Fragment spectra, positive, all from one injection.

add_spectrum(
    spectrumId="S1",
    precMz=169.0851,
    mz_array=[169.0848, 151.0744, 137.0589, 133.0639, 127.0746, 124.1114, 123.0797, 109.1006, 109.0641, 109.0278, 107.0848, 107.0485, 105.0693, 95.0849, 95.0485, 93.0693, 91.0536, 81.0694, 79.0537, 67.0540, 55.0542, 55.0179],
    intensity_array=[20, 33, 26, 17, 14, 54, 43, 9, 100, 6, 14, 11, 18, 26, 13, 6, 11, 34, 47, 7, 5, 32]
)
Ion C9H13O3+, likely [M+H]+ of C9H12O3; structure open. Observed at 5.3 min.
Annotated peaks: 169.0848: C9H13O3+ precursor; 151.0744: C9H11O2+ (H2O lost); 137.0589: C8H9O2+ (CH4O lost); 133.0639: C9H9O+ (2 H2O lost); 127.0746: C7H11O2+ (C2H2O lost); 123.0797: C8H11O+ (CH2O2 lost); 109.0641: C7H9O+ (C2H4O2 lost); 109.0278: C6H5O2+ (C3H8O lost); 107.0848: C8H11+ (CH2O3 lost); 107.0485: C7H7O+ (C2H6O2 lost); 105.0693: C8H9+ (CH2O2 + H2O lost); 95.0849: C7H11+ (C2H2O3 lost); 95.0485: C6H7O+ (C3H6O2 lost); 93.0693: C7H9+ (C2H4O3 lost); 91.0536: C7H7+ (C2H6O3 lost); 81.0694: C6H9+ (C3H4O3 lost); 79.0537: C6H7+ (C3H6O3 lost); 67.0540: C5H7+; 55.0542: C4H7+; 55.0179: C3H3O+

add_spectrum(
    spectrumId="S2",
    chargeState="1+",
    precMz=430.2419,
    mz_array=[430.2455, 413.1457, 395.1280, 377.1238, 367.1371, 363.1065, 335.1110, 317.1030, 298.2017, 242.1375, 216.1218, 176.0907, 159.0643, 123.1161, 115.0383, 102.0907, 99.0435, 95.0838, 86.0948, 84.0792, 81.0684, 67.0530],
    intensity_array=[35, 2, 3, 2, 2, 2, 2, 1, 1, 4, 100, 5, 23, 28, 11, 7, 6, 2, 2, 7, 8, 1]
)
Tentatively COC(=O)CCC(=O)OCCN1C(C)(C)CC(OC(=O)CCC(=O)OC)CC1(C)C (C21H35NO8, [M+H]+). Likely class: Carboxylic acids and derivatives. Observed at 5.5 min.
Candidates for C21H35NO8 [M+H]+, with the chance of each: COC(=O)CCC(=O)OCCN1C(C)(C)CC(OC(=O)CCC(=O)OC)CC1(C)C 0.66; something else 0.34
Annotated peaks: 430.2455: C21H36NO8+ precursor; 216.1218: C10H18NO4+; 176.0907: C7H14NO4+; 159.0643: C7H11O4+; 123.1161: C9H15+; 115.0383: C5H7O3+; 102.0907: C5H12NO+; 99.0435: C5H7O2+

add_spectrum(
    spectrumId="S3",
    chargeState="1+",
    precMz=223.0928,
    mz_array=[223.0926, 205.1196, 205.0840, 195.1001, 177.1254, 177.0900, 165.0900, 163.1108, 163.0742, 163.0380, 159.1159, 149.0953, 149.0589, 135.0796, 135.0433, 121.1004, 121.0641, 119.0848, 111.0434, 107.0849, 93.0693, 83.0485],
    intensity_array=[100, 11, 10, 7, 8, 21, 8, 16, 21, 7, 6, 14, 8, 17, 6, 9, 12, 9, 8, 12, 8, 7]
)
Ion C10H16NaO4+, likely [M+Na]+ of C10H16O4; structure open. Observed at 5.5 min.
Candidates for C10H16O4 [M+Na]+, with the chance of each: Camphoric acid, CC1(C(=O)O)CCC(C(=O)O)C1(C)C 0.10; something else 0.90
Annotated peaks: 223.0926: C10H16NaO4+ precursor; 205.0840: C10H14NaO3+ (H2O lost); 165.0900: C10H13O2+ (H3NaO2 lost); 163.0742: C10H11O2+ (H5NaO2 lost); 149.0953: C10H13O+ (H3NaO3 lost); 149.0589: C9H9O2+ (CH7NaO2 lost); 135.0796: C9H11O+ (CH5NaO3 lost); 135.0433: C8H7O2+ (C2H9NaO2 lost); 121.1004: C9H13+; 121.0641: C8H9O+; 119.0848: C9H11+; 111.0434: C6H7O2+; 107.0849: C8H11+; 93.0693: C7H9+; 83.0485: C5H7O+

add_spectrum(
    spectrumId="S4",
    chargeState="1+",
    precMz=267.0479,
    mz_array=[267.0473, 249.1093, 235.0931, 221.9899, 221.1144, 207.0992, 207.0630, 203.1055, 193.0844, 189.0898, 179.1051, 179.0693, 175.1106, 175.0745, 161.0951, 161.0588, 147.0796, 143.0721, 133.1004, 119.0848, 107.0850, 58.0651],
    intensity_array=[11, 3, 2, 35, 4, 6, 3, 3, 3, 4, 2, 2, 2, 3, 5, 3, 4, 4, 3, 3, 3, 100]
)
Tentatively 5-Bromo-DMT, CN(C)CCc1c[nH]c2ccc(Br)cc12 or a related isomer (C12H15BrN2, [M+H]+). Likely class: Indoles and derivatives. Observed at 6.0 min.
Candidates for C12H15BrN2 [M+H]+, with the chance of each: 5-Bromo-DMT, CN(C)CCc1c[nH]c2ccc(Br)cc12 0.31; 2-(6-bromo-1H-indol-3-yl)-N,N-dimethylethanamine, CN(C)CCc1c[nH]c2cc(Br)ccc12 0.05; something else 0.64
Annotated peaks: 267.0473: C12H16BrN2+ precursor; 221.9899: C10H9BrN+ (C2H7N lost); 58.0651: C3H8N+

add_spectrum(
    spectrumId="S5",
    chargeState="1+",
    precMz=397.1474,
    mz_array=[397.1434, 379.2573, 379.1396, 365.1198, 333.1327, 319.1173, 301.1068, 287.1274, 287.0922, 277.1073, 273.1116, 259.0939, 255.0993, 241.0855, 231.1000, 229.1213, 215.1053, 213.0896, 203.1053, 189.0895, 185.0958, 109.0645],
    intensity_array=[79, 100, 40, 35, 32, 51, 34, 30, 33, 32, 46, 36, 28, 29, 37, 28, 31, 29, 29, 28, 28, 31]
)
Ion C19H25O9+, likely [M+H]+ of C19H24O9; structure open. Observed at 6.2 min.
Annotated peaks: 379.1396: C19H23O8+ (H2O lost); 365.1198: C18H21O8+ (CH4O lost); 333.1327: C18H21O6+ (CH2O2 + H2O lost); 319.1173: C17H19O6+ (C2H6O3 lost); 301.1068: C17H17O5+ (C2H8O4 lost); 287.1274: C17H19O4+; 287.0922: C16H15O5+; 277.1073: C15H17O5+; 273.1116: C16H17O4+; 255.0993: C16H15O3+; 231.1000: C14H15O3+; 229.1213: C15H17O2+; 215.1053: C14H15O2+; 213.0896: C14H13O2+; 203.1053: C13H15O2+; 189.0895: C12H13O2+; 185.0958: C13H13O+; 109.0645: C7H9O+

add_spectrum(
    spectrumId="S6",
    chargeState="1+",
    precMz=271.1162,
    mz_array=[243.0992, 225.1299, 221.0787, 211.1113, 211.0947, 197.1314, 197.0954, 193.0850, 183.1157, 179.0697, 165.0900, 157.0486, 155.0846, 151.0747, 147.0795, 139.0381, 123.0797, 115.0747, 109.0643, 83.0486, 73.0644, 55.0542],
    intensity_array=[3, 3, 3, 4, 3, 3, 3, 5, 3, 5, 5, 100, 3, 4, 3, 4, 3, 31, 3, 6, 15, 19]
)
Ion C13H19O6+, likely [M+H]+ of C13H18O6; structure open. Observed at 6.2 min.
Annotated peaks: 193.0850: C11H13O3+ (C2H6O3 lost); 179.0697: C10H11O3+ (C3H8O3 lost); 165.0900: C10H13O2+; 157.0486: C7H9O4+; 151.0747: C9H11O2+; 139.0381: C7H7O3+; 115.0747: C6H11O2+; 83.0486: C5H7O+; 73.0644: C4H9O+; 55.0542: C4H7+

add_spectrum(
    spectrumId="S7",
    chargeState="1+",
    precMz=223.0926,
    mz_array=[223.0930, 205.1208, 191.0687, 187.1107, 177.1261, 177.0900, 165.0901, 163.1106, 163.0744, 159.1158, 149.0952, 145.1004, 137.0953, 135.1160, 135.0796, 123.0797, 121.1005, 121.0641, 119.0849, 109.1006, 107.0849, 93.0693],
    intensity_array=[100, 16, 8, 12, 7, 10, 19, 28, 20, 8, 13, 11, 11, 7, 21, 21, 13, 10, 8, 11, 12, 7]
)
Ion C10H16NaO4+, likely [M+Na]+ of C10H16O4; structure open. Observed at 6.4 min.
Candidates for C10H16O4 [M+Na]+, with the chance of each: Camphoric acid, CC1(C(=O)O)CCC(C(=O)O)C1(C)C 0.09; something else 0.91
Annotated peaks: 223.0930: C10H16NaO4+ precursor; 165.0901: C10H13O2+ (H3NaO2 lost); 163.0744: C10H11O2+ (H5NaO2 lost); 149.0952: C10H13O+ (H3NaO3 lost); 137.0953: C9H13O+ (CH3NaO3 lost); 135.0796: C9H11O+ (CH5NaO3 lost); 123.0797: C8H11O+; 121.1005: C9H13+; 121.0641: C8H9O+; 119.0849: C9H11+; 109.1006: C8H13+; 107.0849: C8H11+; 93.0693: C7H9+

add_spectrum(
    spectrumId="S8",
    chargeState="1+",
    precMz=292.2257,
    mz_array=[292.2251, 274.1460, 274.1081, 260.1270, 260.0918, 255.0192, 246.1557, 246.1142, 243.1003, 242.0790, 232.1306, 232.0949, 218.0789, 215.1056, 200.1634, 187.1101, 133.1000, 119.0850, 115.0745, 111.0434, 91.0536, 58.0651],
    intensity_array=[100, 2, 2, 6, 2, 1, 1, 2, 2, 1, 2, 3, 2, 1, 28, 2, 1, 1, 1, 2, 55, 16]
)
Ion C18H30NO2+, likely [M]+ of C18H30NO2; structure open. Likely class: Benzene and substituted derivatives. Observed at 6.8 min.
Candidates for C18H30NO2 [M]+, with the chance of each: C[N+](C)(CCCCCCCCC(=O)O)Cc1ccccc1 (in silico) 0.13; something else 0.87
Annotated peaks: 292.2251: C18H30NO2+ precursor; 200.1634: C11H22NO2+ (C7H8 lost); 91.0536: C7H7+; 58.0651: C3H8N+

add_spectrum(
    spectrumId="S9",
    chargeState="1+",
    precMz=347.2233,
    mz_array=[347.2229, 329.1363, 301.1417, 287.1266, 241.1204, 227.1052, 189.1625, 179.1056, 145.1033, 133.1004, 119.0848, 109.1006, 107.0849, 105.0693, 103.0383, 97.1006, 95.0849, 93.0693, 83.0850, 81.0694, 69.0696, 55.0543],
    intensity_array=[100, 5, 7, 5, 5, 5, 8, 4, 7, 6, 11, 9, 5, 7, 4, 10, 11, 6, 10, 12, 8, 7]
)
By mass alone: 133.1004 C10H13+, 119.0848 C9H11+, 109.1006 C8H13+, 107.0849 C8H11+, 105.0693 C8H9+, 103.0383 C4H7O3+, 97.1006 C7H13+, 95.0849 C7H11+, 93.0693 C7H9+, 83.0850 C6H11+, 81.0694 C6H9+, 69.0696 C5H9+, 55.0543 C4H7+. Candidate ion formulas, none certain: C21H31O4+ (score 0.13, explains 73%); C18H35O4S+ (score 0.09, explains 78%). Observed at 6.8 min.

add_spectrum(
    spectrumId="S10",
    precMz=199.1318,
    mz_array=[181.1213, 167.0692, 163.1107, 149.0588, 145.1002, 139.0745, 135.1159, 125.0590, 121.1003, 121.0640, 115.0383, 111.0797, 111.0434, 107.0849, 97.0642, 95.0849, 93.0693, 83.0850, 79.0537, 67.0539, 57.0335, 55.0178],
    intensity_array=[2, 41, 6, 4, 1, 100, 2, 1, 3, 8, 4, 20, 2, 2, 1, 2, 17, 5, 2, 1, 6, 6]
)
Ion C11H19O3+, likely [M+H]+ of C11H18O3; structure open. Observed at 7.0 min.
Annotated peaks: 163.1107: C11H15O+ (2 H2O lost); 139.0745: C8H11O2+ (C3H8O lost); 121.0640: C8H9O+ (C3H10O2 lost); 111.0797: C7H11O+ (C4H8O2 lost); 93.0693: C7H9+; 83.0850: C6H11+; 57.0335: C3H5O+; 55.0178: C3H3O+

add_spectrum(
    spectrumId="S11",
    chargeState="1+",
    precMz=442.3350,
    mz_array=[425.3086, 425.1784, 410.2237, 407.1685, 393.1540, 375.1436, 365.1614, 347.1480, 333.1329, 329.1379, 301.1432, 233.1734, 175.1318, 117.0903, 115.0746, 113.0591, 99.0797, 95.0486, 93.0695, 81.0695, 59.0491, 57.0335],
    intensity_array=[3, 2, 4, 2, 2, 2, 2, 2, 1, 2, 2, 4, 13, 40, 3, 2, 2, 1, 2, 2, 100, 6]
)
Tentatively PPG (7), CC(O)COC(C)COC(C)COC(C)COC(C)COC(C)COC(C)CO (C21H44O8, [M+NH4]+). Likely class: Organooxygen compounds. Observed at 7.2 min.
Candidates for C21H44O8 [M+NH4]+, with the chance of each: PPG (7), CC(O)COC(C)COC(C)COC(C)COC(C)COC(C)COC(C)CO 0.69; CC(O)COCC(C)OCC(C)OCC(C)OCC(C)OCC(C)OCC(C)O 0.05; something else 0.26
Annotated peaks: 233.1734: C12H25O4+; 175.1318: C9H19O3+; 117.0903: C6H13O2+; 59.0491: C3H7O+; 57.0335: C3H5O+

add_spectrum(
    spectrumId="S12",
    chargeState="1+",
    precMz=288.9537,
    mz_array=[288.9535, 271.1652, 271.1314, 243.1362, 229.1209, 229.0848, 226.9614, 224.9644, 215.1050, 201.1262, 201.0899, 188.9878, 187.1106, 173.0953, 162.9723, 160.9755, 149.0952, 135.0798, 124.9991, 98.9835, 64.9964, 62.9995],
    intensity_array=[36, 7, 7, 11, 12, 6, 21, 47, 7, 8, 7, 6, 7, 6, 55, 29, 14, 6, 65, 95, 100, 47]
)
No annotation. Observed at 8.1 min.

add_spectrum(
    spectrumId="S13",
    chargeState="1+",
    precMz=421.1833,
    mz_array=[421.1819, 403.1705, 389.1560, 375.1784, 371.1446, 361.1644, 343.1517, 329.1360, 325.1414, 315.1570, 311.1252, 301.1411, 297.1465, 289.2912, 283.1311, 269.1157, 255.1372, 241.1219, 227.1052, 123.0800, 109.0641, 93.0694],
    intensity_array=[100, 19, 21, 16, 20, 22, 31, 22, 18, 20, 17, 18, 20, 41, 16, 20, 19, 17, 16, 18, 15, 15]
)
Ion C22H29O8+, likely [M+H]+ of C22H28O8; structure open. Observed at 8.2 min.
Annotated peaks: 421.1819: C22H29O8+ precursor; 389.1560: C21H25O7+ (CH4O lost); 375.1784: C21H27O6+ (CH2O2 lost); 361.1644: C20H25O6+ (C2H4O2 lost); 343.1517: C20H23O5+ (C2H6O3 lost); 329.1360: C19H21O5+ (C3H8O3 lost); 325.1414: C20H21O4+ (C2H8O4 lost); 315.1570: C19H23O4+; 311.1252: C19H19O4+; 301.1411: C18H21O4+; 297.1465: C19H21O3+; 283.1311: C18H19O3+; 269.1157: C17H17O3+; 255.1372: C17H19O2+; 241.1219: C16H17O2+; 227.1052: C15H15O2+; 123.0800: C8H11O+; 109.0641: C7H9O+; 93.0694: C7H9+

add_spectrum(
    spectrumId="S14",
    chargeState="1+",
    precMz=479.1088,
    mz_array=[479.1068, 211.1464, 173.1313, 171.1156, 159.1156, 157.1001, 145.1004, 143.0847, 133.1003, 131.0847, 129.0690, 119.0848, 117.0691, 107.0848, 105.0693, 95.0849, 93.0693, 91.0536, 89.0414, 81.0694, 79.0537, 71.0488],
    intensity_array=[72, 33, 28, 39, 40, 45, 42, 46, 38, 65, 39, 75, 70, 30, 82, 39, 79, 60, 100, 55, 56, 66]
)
By mass alone: 157.1001 C12H13+, 145.1004 C11H13+, 143.0847 C11H11+, 133.1003 C10H13+, 131.0847 C10H11+, 129.0690 C10H9+, 119.0848 C9H11+, 117.0691 C9H9+, 107.0848 C8H11+, 105.0693 C8H9+, 95.0849 C7H11+, 93.0693 C7H9+, 91.0536 C7H7+, 81.0694 C6H9+, 79.0537 C6H7+. Often a marker: 91.0536 (benzyl or tropylium); isomers are possible. Observed at 8.3 min.

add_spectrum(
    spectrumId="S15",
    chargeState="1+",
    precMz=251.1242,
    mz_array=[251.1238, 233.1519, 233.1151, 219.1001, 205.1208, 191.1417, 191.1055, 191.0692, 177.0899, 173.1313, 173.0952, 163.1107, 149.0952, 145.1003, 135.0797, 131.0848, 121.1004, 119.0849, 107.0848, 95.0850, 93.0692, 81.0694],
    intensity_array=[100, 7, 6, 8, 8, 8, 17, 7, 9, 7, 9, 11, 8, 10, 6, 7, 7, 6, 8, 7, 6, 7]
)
Tentative composition C12H20NaO4+. Observed at 8.7 min.
Annotated peaks: 251.1238: C12H20NaO4+ precursor; 233.1151: C12H18NaO3+ (H2O lost); 191.1055: C12H15O2+ (H5NaO2 lost); 177.0899: C11H13O2+ (CH7NaO2 lost); 173.0952: C12H13O+ (H7NaO3 lost); 163.1107: C11H15O+ (CH5NaO3 lost); 149.0952: C10H13O+; 145.1003: C11H13+; 135.0797: C9H11O+; 131.0848: C10H11+; 121.1004: C9H13+; 119.0849: C9H11+; 107.0848: C8H11+; 95.0850: C7H11+; 93.0692: C7H9+; 81.0694: C6H9+

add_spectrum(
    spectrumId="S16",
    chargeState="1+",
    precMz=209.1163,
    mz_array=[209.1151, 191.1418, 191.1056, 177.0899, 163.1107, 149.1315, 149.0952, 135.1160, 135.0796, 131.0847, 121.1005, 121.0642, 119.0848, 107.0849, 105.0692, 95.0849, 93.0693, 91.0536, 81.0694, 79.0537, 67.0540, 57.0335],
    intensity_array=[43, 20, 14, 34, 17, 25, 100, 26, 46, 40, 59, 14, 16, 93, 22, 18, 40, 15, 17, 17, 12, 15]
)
Ion C10H18NaO3+, likely [M+Na]+ of C10H18O3; structure open. Observed at 8.8 min.
Annotated peaks: 209.1151: C10H18NaO3+ precursor; 149.0952: C10H13O+ (H5NaO2 lost); 135.1160: C10H15+ (H3NaO3 lost); 135.0796: C9H11O+ (CH7NaO2 lost); 131.0847: C10H11+ (H7NaO3 lost); 121.1005: C9H13+ (CH5NaO3 lost); 121.0642: C8H9O+ (C2H9NaO2 lost); 119.0848: C9H11+ (CH7NaO3 lost); 107.0849: C8H11+; 105.0692: C8H9+; 95.0849: C7H11+; 93.0693: C7H9+; 91.0536: C7H7+; 81.0694: C6H9+; 79.0537: C6H7+; 67.0540: C5H7+; 57.0335: C3H5O+

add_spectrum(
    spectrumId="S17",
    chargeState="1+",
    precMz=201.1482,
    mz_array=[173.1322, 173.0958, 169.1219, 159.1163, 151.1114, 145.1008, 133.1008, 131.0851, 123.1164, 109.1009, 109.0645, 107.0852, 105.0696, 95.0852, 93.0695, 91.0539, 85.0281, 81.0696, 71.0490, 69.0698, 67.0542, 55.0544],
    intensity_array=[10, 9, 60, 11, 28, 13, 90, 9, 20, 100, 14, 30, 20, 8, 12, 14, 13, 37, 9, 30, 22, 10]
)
Ion C11H21O3+, likely [M+H]+ of C11H20O3; structure open. Observed at 9.9 min.
Annotated peaks: 169.1219: C10H17O2+ (CH4O lost); 151.1114: C10H15O+ (CH6O2 lost); 133.1008: C10H13+ (CH8O3 lost); 131.0851: C10H11+ (CH10O3 lost); 123.1164: C9H15+ (C2H6O3 lost); 109.1009: C8H13+ (C3H8O3 lost); 109.0645: C7H9O+ (C4H12O2 lost); 107.0852: C8H11+ (C3H10O3 lost); 105.0696: C8H9+ (C3H12O3 lost); 95.0852: C7H11+; 93.0695: C7H9+; 91.0539: C7H7+; 85.0281: C4H5O2+; 81.0696: C6H9+; 71.0490: C4H7O+; 69.0698: C5H9+; 67.0542: C5H7+; 55.0544: C4H7+

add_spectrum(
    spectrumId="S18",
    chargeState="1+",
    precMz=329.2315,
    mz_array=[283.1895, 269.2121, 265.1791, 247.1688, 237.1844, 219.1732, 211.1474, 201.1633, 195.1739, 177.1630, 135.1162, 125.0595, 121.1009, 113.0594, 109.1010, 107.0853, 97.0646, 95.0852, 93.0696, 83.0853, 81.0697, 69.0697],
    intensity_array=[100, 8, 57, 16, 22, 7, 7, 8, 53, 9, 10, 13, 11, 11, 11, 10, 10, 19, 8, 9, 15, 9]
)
Ion C18H33O5+, likely [M+H]+ of C18H32O5; structure open. Observed at 10.7 min.
Annotated peaks: 283.1895: C16H27O4+ (C2H6O lost); 269.2121: C16H29O3+ (C2H4O2 lost); 265.1791: C16H25O3+ (C2H8O2 lost); 247.1688: C16H23O2+ (C2H10O3 lost); 237.1844: C15H25O2+ (C3H8O3 lost); 219.1732: C15H23O+; 211.1474: C16H19+; 201.1633: C15H21+; 195.1739: C13H23O+; 177.1630: C13H21+; 135.1162: C10H15+; 125.0595: C7H9O2+; 121.1009: C9H13+; 113.0594: C6H9O2+; 109.1010: C8H13+; 107.0853: C8H11+; 97.0646: C6H9O+; 95.0852: C7H11+; 93.0696: C7H9+; 83.0853: C6H11+; 81.0697: C6H9+; 69.0697: C5H9+

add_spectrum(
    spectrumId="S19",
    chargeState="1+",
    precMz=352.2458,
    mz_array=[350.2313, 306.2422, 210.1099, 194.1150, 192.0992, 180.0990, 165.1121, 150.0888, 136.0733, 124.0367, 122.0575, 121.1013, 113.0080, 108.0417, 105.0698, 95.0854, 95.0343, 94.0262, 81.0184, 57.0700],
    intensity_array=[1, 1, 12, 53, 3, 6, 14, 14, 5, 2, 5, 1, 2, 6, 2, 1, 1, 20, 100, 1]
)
Ion C18H35NNaO4+, likely [M+Na]+ of C18H35NO4; structure open. Observed at 11.2 min.
Candidates for C18H35NO4 [M+Na]+, with the chance of each: CCCCCCCCC1OOC(CCCCCCCC(N)=O)O1 (in silico) 0.19; something else 0.81
Annotated peaks: 210.1099: C9H17NNaO3+; 194.1150: C9H17NNaO2+; 180.0990: C8H15NNaO2+; 165.1121: C7H17O4+; 150.0888: C7H13NNaO+; 136.0733: C6H11NNaO+; 122.0575: C5H9NNaO+; 108.0417: C4H7NNaO+; 94.0262: C3H5NNaO+; 81.0184: CH5O4+

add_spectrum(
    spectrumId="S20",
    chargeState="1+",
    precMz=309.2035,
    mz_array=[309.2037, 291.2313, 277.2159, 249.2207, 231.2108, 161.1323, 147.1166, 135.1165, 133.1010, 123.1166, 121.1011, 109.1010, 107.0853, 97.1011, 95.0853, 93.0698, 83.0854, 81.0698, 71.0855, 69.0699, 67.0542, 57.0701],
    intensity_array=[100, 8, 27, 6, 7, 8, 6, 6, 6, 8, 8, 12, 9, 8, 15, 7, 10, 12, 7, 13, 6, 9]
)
Tentative composition C18H29O4+. A better scan would help confirm this. Observed at 11.3 min.
Annotated peaks: 309.2037: C18H29O4+ precursor; 231.2108: C17H27+ (CH2O4 lost); 161.1323: C12H17+; 147.1166: C11H15+; 135.1165: C10H15+; 133.1010: C10H13+; 123.1166: C9H15+; 121.1011: C9H13+; 109.1010: C8H13+; 107.0853: C8H11+; 97.1011: C7H13+; 95.0853: C7H11+; 93.0698: C7H9+; 83.0854: C6H11+; 81.0698: C6H9+; 71.0855: C5H11+; 69.0699: C5H9+; 67.0542: C5H7+; 57.0701: C4H9+

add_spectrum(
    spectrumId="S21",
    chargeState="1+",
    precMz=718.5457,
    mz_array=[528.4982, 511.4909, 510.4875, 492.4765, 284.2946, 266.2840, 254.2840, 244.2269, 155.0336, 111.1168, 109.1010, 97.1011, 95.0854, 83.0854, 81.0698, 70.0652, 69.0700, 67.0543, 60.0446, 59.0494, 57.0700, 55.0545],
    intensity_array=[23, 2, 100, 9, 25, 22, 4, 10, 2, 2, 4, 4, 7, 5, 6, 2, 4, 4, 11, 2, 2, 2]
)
Ion C39H76NO10+, likely [M+H]+ of C39H75NO10; structure open. Likely class: Sphingolipids. Observed at 11.4 min.
Candidates for C39H75NO10 [M+H]+, with the chance of each: CCCCCCCCCCCCCCCC(O)C(COC1OC(C(=O)OC)C(O)C(O)C1O)NC(=O)C(O)CCCCCCCCCCCC 0.16; something else 0.84
Annotated peaks: 528.4982: C32H66NO4+; 510.4875: C32H64NO3+; 492.4765: C32H62NO2+; 284.2946: C18H38NO+; 266.2840: C18H36N+; 254.2840: C17H36N+; 244.2269: C14H30NO2+; 95.0854: C7H11+; 83.0854: C6H11+; 81.0698: C6H9+; 69.0700: C5H9+; 67.0543: C5H7+; 60.0446: C2H6NO+

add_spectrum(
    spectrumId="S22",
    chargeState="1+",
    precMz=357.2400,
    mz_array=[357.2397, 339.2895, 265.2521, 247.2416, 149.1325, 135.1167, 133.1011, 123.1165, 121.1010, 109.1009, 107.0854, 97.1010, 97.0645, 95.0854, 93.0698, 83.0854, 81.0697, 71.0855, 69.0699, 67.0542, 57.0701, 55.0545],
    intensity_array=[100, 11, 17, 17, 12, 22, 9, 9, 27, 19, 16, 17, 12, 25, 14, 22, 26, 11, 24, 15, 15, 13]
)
Tentatively Triethylene Glycol Monododecyl Ether, CCCCCCCCCCCCOCCOCCOCCO or a related isomer (C18H38O4, [M+K]+). Likely class: Organooxygen compounds. Another ion of the same compound would help confirm this. Observed at 11.4 min.
Annotated peaks: 357.2397: C18H38KO4+ precursor; 265.2521: C18H33O+ (H5KO3 lost); 247.2416: C18H31+; 149.1325: C11H17+; 135.1167: C10H15+; 133.1011: C10H13+; 123.1165: C9H15+; 121.1010: C9H13+; 109.1009: C8H13+; 107.0854: C8H11+; 97.1010: C7H13+; 97.0645: C6H9O+; 95.0854: C7H11+; 93.0698: C7H9+; 83.0854: C6H11+; 81.0697: C6H9+; 71.0855: C5H11+; 69.0699: C5H9+; 67.0542: C5H7+; 57.0701: C4H9+; 55.0545: C4H7+

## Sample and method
Source given for the study: environmental samples
Material: algae extract 5% in marine DOM
Extract: PPL solid-phase extraction
Method: laboratory 16
Project: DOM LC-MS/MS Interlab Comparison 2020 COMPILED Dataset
